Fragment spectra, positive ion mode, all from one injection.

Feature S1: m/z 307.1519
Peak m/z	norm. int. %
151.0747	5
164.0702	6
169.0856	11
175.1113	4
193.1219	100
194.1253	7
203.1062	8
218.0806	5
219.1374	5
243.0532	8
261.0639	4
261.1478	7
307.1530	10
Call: Candidate ion formulas, none certain: C17H23O5+ 0.50. RT = 3.3 min

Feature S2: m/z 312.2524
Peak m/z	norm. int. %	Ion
70.0650	2	C4H8N+
120.0804	2	C8H10N+
126.0910	8	C7H12NO+
179.0814	2
183.0648	12
207.0641	2
249.1233	3
276.2313	3	C18H30NO+ (2 H2O lost)
281.1008	3
293.2104	2
294.2097	2
294.2418	35	C18H32NO2+ (H2O lost)
295.2449	3
312.2523	100	C18H34NO3+ precursor
Call: C18H34NO3+; most likely C18H33NO3 as [M+H]+. No structure assigned. RT = 3.3 min

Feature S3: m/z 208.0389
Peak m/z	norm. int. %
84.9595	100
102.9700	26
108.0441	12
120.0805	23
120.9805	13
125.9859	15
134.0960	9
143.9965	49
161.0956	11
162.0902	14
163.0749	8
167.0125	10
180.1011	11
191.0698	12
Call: No annotation. RT = 3.3 min

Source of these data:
Sample origin: Alternaria
Instrument: Q Exactive
This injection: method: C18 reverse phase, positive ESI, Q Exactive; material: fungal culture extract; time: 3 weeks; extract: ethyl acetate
Project: Chemical and Genetic Fungal Diversity
